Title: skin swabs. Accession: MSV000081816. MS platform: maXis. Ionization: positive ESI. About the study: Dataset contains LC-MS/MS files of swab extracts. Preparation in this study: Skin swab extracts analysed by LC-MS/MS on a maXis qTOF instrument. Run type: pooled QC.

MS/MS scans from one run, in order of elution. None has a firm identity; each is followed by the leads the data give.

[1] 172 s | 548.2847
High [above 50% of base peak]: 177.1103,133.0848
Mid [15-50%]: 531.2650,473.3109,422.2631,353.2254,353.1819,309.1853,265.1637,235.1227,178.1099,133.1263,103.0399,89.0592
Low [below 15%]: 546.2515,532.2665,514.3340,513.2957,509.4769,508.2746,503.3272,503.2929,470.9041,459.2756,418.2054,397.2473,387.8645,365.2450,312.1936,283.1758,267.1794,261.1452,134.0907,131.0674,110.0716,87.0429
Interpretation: Low-mass fragments fit 89.0592 C4H9O2+, 87.0429 C4H7O2+. Possible markers: 89.0592 (polyethylene glycol unit).

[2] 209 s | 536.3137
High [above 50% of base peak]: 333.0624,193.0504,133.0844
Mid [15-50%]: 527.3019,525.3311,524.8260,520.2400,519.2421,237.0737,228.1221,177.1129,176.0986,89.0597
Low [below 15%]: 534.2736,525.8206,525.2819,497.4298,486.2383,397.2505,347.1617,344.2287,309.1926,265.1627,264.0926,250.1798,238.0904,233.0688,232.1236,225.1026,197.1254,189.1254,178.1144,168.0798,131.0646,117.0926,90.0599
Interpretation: Low-mass fragments fit 117.0926 C6H13O2+, 89.0597 C4H9O2+. Possible markers: 89.0597 (polyethylene glycol unit).

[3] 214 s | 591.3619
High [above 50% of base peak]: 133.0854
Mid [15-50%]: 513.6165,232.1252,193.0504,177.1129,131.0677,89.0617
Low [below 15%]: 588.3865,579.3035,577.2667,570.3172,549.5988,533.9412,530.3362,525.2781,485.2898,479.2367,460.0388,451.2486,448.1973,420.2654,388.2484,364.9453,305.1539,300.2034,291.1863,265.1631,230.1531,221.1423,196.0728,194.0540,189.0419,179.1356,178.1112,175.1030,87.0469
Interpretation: Likely HO-PEG13-OH, OCCOCCOCCOCCOCCOCCOCCOCCOCCOCCOCCOCCOCCO (C26H54O14, [M+H]+). Likely class: Organooxygen compounds. (p = 0.85).
Chance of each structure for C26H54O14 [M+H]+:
HO-PEG13-OH, OCCOCCOCCOCCOCCOCCOCCOCCOCCOCCOCCOCCOCCO 0.85
something else 0.15
Peak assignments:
m/z 133.0854 C6H13O3+
m/z 177.1129 C8H17O4+
m/z 193.0504 C10H9O4+
m/z 265.1631 C12H25O6+
m/z 305.1539 C21H21O2+
m/z 479.2367 C18H39O14+
m/z 485.2898 C22H45O11+

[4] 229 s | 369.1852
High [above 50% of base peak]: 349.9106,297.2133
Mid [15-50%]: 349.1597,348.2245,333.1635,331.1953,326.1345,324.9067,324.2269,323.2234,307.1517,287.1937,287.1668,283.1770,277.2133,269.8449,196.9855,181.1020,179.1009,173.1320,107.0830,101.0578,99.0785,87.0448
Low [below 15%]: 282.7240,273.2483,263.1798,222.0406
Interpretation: Neutral losses: 2 H2O to 333.1635. Low-mass fragments fit 87.0448 C4H7O2+.

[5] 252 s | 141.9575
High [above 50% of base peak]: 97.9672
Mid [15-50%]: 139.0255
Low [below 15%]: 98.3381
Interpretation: Likely inorganic or metal-containing ion. A better scan would help confirm this. (p = 0.77)

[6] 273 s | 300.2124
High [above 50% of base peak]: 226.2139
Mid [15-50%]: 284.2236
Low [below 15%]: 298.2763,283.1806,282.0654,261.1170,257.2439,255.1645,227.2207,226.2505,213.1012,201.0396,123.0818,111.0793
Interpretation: Neutral losses: C2H2O3 to 226.2139. Low-mass fragments fit 123.0818 C8H11O+.

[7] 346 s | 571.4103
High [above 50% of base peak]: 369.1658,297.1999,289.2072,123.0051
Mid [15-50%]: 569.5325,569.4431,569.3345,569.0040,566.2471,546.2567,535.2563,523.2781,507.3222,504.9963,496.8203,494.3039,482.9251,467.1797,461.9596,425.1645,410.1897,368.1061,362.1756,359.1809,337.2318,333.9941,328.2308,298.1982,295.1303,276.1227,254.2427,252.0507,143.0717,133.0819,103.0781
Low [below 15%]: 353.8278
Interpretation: Best ion formula, uncertain: C30H60NaO8+. Another ion of the same compound would help confirm this. Much of the strong signal is not assigned to this ion.

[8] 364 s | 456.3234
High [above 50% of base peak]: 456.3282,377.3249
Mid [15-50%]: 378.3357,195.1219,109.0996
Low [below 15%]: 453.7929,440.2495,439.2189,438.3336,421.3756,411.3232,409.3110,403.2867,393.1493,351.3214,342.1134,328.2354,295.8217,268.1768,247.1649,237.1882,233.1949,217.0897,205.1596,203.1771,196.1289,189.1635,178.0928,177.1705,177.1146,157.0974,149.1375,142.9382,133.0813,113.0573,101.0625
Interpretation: Best ion formula, uncertain: C23H47NNaO6+. Another ion of the same compound would help confirm this. (p = 0.60).
Peak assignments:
m/z 113.0573 C4H10NaO2+
m/z 189.1635 C14H21+
m/z 195.1219 C8H19O5+
m/z 196.1289 C9H19NNaO2+
m/z 205.1596 C14H21O+
m/z 268.1768 C11H26NO6+
m/z 351.3214 C21H44NaO2+
m/z 377.3249 C21H45O5+ loss of C2H2NNaO
m/z 378.3357 C22H45NNaO2+ loss of CH2O4
m/z 456.3282 C23H47NNaO6+ (precursor)

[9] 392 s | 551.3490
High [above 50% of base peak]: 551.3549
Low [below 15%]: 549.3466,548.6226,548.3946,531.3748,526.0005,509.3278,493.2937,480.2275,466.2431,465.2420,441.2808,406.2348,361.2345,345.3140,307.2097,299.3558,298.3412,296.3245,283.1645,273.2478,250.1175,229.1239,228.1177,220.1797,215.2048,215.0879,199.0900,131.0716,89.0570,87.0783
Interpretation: Best ion formula, uncertain: C29H52NaO8+. Another ion of the same compound would help confirm this.

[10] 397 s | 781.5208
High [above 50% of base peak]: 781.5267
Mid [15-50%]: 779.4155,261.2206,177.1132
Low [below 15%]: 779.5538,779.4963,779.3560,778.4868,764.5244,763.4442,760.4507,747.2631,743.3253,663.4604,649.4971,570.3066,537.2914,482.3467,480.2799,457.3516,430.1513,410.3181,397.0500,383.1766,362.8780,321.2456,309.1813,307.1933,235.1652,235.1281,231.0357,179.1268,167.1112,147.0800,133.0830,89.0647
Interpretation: Best ion formula, uncertain: C38H78NaO14+. Another ion of the same compound would help confirm this.

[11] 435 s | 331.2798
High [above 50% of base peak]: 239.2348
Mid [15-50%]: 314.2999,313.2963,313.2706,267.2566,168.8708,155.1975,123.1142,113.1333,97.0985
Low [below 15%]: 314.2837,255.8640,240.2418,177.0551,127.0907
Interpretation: Best ion formula, uncertain: C19H39O4+. Another ion of the same compound would help confirm this.

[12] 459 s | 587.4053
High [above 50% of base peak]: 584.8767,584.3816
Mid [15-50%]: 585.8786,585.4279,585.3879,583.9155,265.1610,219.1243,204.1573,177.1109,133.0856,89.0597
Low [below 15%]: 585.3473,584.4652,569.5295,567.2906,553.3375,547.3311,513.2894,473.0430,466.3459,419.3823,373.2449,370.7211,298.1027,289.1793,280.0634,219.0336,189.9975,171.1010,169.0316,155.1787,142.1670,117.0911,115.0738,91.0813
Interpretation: Low-mass fragments fit 155.1787 C11H23+, 89.0597 C4H9O2+. Possible markers: 89.0597 (polyethylene glycol unit).

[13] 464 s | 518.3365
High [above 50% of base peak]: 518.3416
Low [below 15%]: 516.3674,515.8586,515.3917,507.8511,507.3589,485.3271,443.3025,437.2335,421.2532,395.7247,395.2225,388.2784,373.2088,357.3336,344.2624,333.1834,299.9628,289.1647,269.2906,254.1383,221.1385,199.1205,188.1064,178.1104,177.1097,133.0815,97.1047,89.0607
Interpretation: Neutral losses: C2H5NO2 to 443.3025. Low-mass fragments fit 89.0607 C4H9O2+. Possible markers: 89.0607 (polyethylene glycol unit).

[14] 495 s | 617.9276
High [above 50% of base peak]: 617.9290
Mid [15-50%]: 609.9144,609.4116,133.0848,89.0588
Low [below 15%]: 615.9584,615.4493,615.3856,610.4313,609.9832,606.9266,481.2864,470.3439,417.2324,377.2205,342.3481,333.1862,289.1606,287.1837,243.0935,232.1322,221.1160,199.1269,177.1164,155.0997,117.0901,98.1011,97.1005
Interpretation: Low-mass fragments fit 97.1005 C7H13+, 89.0588 C4H9O2+. Possible markers: 89.0588 (polyethylene glycol unit).

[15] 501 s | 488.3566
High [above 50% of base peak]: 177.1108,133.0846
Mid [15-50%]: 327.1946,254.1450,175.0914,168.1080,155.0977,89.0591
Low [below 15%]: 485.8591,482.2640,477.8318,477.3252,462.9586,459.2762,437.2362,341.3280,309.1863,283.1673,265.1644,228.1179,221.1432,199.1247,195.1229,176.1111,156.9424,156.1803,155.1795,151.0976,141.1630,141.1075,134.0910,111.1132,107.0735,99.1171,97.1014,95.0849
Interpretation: Low-mass fragments fit 155.1795 C11H23+, 141.1630 C10H21+, 99.1171 C7H15+, 97.1014 C7H13+, 89.0591 C4H9O2+. Possible markers: 89.0591 (polyethylene glycol unit).

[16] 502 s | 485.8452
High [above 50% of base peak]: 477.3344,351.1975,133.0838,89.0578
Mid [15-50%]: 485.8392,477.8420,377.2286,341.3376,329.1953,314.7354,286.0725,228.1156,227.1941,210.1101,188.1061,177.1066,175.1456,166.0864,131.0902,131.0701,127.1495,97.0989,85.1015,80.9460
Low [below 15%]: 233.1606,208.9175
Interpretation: Low-mass fragments fit 127.1495 C9H19+, 89.0578 C4H9O2+, 85.1015 C6H13+. Possible markers: 89.0578 (polyethylene glycol unit).
